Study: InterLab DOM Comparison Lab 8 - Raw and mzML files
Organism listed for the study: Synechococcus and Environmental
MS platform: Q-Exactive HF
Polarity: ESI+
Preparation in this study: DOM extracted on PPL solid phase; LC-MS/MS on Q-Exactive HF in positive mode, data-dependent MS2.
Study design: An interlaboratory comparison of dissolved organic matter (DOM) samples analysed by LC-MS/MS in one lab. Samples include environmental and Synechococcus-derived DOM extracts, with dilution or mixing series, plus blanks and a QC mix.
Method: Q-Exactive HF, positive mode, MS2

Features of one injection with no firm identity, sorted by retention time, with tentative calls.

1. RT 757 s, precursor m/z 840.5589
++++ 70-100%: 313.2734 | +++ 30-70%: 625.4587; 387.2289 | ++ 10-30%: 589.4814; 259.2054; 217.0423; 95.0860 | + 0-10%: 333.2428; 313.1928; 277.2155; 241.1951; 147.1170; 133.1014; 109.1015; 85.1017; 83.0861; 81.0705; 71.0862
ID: Small ions: 133.1014 C10H13+, 109.1015 C8H13+, 95.0860 C7H11+. Formula: undetermined. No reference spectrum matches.

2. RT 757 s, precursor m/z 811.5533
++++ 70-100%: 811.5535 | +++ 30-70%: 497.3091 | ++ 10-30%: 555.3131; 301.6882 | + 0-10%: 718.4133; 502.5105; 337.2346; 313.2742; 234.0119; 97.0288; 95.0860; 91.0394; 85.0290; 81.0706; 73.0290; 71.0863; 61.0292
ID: Small ions: 97.0288 C5H5O2+, 95.0860 C7H11+, 91.0394 C3H7O3+, 85.0290 C4H5O2+. Formula: undetermined. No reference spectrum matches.

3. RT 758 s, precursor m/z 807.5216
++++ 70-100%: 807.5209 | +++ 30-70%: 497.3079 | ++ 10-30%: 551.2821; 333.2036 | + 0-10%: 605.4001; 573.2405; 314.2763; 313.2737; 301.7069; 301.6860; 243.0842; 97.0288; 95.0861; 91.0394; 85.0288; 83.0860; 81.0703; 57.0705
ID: Ion formula probably C43H76NaO12+. Confidence 0.69.
Peak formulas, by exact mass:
57.0705 = C4H9+
81.0703 = C6H9+
83.0860 = C6H11+
85.0288 = C4H5O2+
91.0394 = C3H7O3+
95.0861 = C7H11+
97.0288 = C5H5O2+
243.0842 = C9H16NaO6+
313.2737 = C19H37O3+
333.2036 = C18H30NaO4+
551.2821 = C27H44NaO10+
807.5209 = C43H76NaO12+ (precursor)

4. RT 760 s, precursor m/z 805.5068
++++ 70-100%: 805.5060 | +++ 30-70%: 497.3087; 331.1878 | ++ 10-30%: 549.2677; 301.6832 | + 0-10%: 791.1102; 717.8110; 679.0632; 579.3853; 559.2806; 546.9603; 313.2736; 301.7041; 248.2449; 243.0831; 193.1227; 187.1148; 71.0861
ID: Ion C43H74NaO12+, likely [M+Na]+ of C43H74O12; structure open. A better scan would help confirm this. Confidence 0.87.
Peak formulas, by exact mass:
71.0861 = C5H11+
193.1227 = C12H17O2+
313.2736 = C19H37O3+
331.1878 = C18H28NaO4+
497.3087 = C25H46NaO8+
549.2677 = C27H42NaO10+
805.5060 = C43H74NaO12+ (precursor)

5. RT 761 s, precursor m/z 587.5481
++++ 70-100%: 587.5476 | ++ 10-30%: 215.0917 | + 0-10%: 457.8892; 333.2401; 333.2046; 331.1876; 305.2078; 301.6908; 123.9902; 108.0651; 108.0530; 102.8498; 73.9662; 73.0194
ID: Composition C36H72N2NaO2+; not identified further. Another ion of the same compound would help confirm this.

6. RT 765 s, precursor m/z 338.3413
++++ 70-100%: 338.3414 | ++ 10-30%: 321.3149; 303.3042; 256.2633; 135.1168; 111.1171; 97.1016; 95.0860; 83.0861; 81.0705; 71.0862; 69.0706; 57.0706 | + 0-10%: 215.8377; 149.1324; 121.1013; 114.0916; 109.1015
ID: Tentatively the lipid FA 22:1 amide (C22H43NO, [M+H]+). Confidence 0.53.
Peak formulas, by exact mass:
57.0706 = C4H9+
69.0706 = C5H9+
71.0862 = C5H11+
81.0705 = C6H9+
83.0861 = C6H11+
95.0860 = C7H11+
97.1016 = C7H13+
109.1015 = C8H13+
111.1171 = C8H15+
114.0916 = C6H12NO+
121.1013 = C9H13+
135.1168 = C10H15+
149.1324 = C11H17+
256.2633 = C16H34NO+ (loss of C6H10)
303.3042 = C22H39+ (loss of H2O + NH3)
321.3149 = C22H41O+ (loss of NH3)
338.3414 = C22H44NO+ (precursor)

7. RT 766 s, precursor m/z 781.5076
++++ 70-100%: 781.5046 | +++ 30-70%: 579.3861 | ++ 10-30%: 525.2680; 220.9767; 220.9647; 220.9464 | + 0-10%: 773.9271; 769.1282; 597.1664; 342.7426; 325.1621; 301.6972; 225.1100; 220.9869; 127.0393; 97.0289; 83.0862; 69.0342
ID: Small ions: 127.0393 C6H7O3+, 97.0289 C5H5O2+. Formula: undetermined. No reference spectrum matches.

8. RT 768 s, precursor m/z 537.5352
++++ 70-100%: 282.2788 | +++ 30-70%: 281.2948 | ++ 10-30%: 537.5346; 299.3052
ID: Likely N-[2-(hexadecanoylamino)ethyl]hexadecanamide, CCCCCCCCCCCCCCCC(=O)NCCNC(=O)CCCCCCCCCCCCCCC or a close isomer (C34H68N2O2, [M+H]+). Class: Fatty Acyls. Confidence 0.72.
Peak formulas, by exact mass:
281.2948 = C18H37N2+
282.2788 = C18H36NO+
537.5346 = C34H69N2O2+ (precursor)
Structure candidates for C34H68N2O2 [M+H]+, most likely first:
N-[2-(hexadecanoylamino)ethyl]hexadecanamide, CCCCCCCCCCCCCCCC(=O)NCCNC(=O)CCCCCCCCCCCCCCC: 72%
2-hexyl-N-[2-(2-hexyldecanoylamino)ethyl]decanamide, CCCCCCCCC(CCCCCC)C(=O)NCCNC(=O)C(CCCCCC)CCCCCCCC: 4%
not listed: 24%

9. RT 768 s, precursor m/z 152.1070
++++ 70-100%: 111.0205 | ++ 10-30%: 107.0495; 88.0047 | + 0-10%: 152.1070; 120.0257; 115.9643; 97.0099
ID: Ion formula probably C9H14NO+. Much of the strong signal is not assigned to this ion.

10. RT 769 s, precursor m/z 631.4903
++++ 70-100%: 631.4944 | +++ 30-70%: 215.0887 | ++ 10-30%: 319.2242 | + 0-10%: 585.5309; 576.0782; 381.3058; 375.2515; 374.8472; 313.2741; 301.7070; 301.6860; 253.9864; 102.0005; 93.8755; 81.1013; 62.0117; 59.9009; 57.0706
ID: Ion formula probably C37H68NaO6+.
Peak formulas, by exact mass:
215.0887 = C8H16NaO5+
313.2741 = C19H37O3+
319.2242 = C18H32NaO3+
375.2515 = C21H36NaO4+
631.4944 = C37H68NaO6+ (precursor)

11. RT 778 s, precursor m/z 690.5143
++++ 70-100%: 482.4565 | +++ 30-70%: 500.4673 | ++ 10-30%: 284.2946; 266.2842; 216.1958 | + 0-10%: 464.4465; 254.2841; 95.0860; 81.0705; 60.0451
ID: Likely the lipid HexCer 31:1;O4 (C37H71NO10, [M+H]+). Confidence 0.80.
Peak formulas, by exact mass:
60.0451 = C2H6NO+
95.0860 = C7H11+
216.1958 = C12H26NO2+
266.2842 = C18H36N+
284.2946 = C18H38NO+
464.4465 = C30H58NO2+
482.4565 = C30H60NO3+
500.4673 = C30H62NO4+

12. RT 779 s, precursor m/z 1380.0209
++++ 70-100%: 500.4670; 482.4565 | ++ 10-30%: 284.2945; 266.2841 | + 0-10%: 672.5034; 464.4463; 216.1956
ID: Likely the lipid HexCer 31:1;O4 (C37H71NO10, [2M+H]+). Another ion of the same compound would help confirm this. Confidence 0.71.
Peak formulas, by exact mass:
216.1956 = C12H26NO2+
266.2841 = C18H36N+
284.2945 = C18H38NO+
464.4463 = C30H58NO2+
482.4565 = C30H60NO3+
500.4670 = C30H62NO4+

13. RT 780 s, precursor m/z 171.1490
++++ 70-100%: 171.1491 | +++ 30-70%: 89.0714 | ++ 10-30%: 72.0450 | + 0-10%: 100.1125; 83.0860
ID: Ion C9H19N2O+, likely [M+H]+ of C9H18N2O; structure open. Confidence 0.90.
Peak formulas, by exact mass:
72.0450 = C3H6NO+ (loss of C6H13N)
83.0860 = C6H11+ (loss of C3H8N2O)
89.0714 = C3H9N2O+ (loss of C6H10)
100.1125 = C6H14N+ (loss of C3H5NO)
171.1491 = C9H19N2O+ (precursor)
Structure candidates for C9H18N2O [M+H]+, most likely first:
3-Cyclohexyl-1,1-dimethylurea, CN(C)C(=O)NC1CCCCC1: 28%
not listed: 72%

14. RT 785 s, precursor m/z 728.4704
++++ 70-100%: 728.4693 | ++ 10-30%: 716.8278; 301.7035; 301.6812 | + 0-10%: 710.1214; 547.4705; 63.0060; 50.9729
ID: Ion formula probably C37H71KNO10+. Another ion of the same compound would help confirm this.

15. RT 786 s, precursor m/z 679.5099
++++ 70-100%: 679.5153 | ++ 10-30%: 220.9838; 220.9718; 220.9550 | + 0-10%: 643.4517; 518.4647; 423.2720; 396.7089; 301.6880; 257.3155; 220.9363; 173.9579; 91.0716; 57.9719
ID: Likely inorganic or metal-containing ion. Confidence 0.80.

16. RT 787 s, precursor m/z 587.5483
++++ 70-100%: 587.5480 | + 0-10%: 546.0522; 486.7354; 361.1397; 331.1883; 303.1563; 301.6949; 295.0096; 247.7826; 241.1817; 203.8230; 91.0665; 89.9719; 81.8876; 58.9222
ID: Composition C36H72N2NaO2+; not identified further. Another ion of the same compound would help confirm this.

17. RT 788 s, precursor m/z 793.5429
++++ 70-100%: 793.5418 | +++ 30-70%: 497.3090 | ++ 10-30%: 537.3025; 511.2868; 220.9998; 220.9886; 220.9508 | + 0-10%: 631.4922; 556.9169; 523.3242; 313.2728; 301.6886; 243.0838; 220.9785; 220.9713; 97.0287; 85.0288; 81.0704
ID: Mass differences fit C6H10O5 to 631.4922. Small ions: 97.0287 C5H5O2+, 85.0288 C4H5O2+, 81.0704 C6H9+. Formula: undetermined. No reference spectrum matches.

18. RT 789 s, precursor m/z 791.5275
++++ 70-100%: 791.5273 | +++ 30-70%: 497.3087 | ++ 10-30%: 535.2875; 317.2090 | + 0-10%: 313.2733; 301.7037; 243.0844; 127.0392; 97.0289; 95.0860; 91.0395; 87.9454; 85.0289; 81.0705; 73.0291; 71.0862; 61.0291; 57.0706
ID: Ion formula probably C43H76NaO11+. Confidence 0.68.
Peak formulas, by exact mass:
57.0706 = C4H9+
61.0291 = C2H5O2+
71.0862 = C5H11+
73.0291 = C3H5O2+
81.0705 = C6H9+
85.0289 = C4H5O2+
91.0395 = C3H7O3+
95.0860 = C7H11+
97.0289 = C5H5O2+
127.0392 = C6H7O3+
243.0844 = C9H16NaO6+
317.2090 = C18H30NaO3+
497.3087 = C25H46NaO8+
535.2875 = C27H44NaO9+
791.5273 = C43H76NaO11+ (precursor)

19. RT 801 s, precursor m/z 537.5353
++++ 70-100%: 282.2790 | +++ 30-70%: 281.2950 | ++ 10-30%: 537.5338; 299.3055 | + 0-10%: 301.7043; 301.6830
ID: Likely N-[2-(hexadecanoylamino)ethyl]hexadecanamide, CCCCCCCCCCCCCCCC(=O)NCCNC(=O)CCCCCCCCCCCCCCC or a close isomer (C34H68N2O2, [M+H]+). Class: Fatty Acyls. Confidence 0.72.
Peak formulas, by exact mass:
281.2950 = C18H37N2+
282.2790 = C18H36NO+
299.3055 = C18H39N2O+
537.5338 = C34H69N2O2+ (precursor)
Structure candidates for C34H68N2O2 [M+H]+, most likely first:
N-[2-(hexadecanoylamino)ethyl]hexadecanamide, CCCCCCCCCCCCCCCC(=O)NCCNC(=O)CCCCCCCCCCCCCCC: 72%
2-hexyl-N-[2-(2-hexyldecanoylamino)ethyl]decanamide, CCCCCCCCC(CCCCCC)C(=O)NCCNC(=O)C(CCCCCC)CCCCCCCC: 4%
not listed: 24%

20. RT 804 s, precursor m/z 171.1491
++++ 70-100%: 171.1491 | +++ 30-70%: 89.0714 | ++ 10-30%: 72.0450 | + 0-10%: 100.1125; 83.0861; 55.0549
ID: Ion C9H19N2O+, likely [M+H]+ of C9H18N2O; structure open. Confidence 0.89.
Peak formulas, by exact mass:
72.0450 = C3H6NO+ (loss of C6H13N)
83.0861 = C6H11+ (loss of C3H8N2O)
89.0714 = C3H9N2O+ (loss of C6H10)
100.1125 = C6H14N+ (loss of C3H5NO)
171.1491 = C9H19N2O+ (precursor)
Structure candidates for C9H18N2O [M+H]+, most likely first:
3-Cyclohexyl-1,1-dimethylurea, CN(C)C(=O)NC1CCCCC1: 28%
not listed: 72%

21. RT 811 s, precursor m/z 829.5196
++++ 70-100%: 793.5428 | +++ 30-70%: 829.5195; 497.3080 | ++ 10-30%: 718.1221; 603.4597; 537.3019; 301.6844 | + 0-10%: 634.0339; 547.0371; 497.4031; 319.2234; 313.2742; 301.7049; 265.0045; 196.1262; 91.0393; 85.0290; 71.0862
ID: Small ions: 91.0393 C3H7O3+, 85.0290 C4H5O2+. Formula: undetermined. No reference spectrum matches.

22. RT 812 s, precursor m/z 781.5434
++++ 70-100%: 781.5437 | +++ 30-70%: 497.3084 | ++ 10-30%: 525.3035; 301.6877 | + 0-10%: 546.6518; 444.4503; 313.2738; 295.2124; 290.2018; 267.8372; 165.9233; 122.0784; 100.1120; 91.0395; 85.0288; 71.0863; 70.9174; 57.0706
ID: Small ions: 100.1120 C6H14N+, 91.0395 C3H7O3+, 85.0288 C4H5O2+. Formula: undetermined. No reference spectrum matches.

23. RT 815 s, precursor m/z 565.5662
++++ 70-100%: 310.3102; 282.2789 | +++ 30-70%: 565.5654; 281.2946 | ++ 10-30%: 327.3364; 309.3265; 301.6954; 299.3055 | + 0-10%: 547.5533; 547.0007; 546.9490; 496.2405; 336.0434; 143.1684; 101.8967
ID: Likely N-[2-(hexadecanoylamino)ethyl]octadecanamide, CCCCCCCCCCCCCCCCCC(=O)NCCNC(=O)CCCCCCCCCCCCCCC or a close isomer (C36H72N2O2, [M+H]+). Class: Fatty Acyls. Confidence 0.72.
Peak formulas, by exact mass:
281.2946 = C18H37N2+
282.2789 = C18H36NO+
299.3055 = C18H39N2O+
309.3265 = C20H41N2+
310.3102 = C20H40NO+
565.5654 = C36H73N2O2+ (precursor)
Structure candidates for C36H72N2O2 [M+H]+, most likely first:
N-[2-(hexadecanoylamino)ethyl]octadecanamide, CCCCCCCCCCCCCCCCCC(=O)NCCNC(=O)CCCCCCCCCCCCCCC: 72%
not listed: 28%

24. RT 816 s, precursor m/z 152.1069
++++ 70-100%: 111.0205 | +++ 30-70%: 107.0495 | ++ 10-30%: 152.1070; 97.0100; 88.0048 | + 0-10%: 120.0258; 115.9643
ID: Ion formula probably C9H14NO+. Much of the strong signal is not assigned to this ion.

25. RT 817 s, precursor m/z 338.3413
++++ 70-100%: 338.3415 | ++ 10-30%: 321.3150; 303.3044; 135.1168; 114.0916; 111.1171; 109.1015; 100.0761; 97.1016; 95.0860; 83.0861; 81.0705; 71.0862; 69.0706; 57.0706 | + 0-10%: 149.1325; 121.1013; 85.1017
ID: Ion C22H44NO+, likely [M+H]+ of C22H43NO; structure open. Confidence 0.95.
Peak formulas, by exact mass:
57.0706 = C4H9+
69.0706 = C5H9+
71.0862 = C5H11+
81.0705 = C6H9+
83.0861 = C6H11+
85.1017 = C6H13+
95.0860 = C7H11+
97.1016 = C7H13+
100.0761 = C5H10NO+
109.1015 = C8H13+
111.1171 = C8H15+
114.0916 = C6H12NO+
121.1013 = C9H13+
135.1168 = C10H15+
149.1325 = C11H17+
303.3044 = C22H39+ (loss of H2O + NH3)
321.3150 = C22H41O+ (loss of NH3)
338.3415 = C22H44NO+ (precursor)
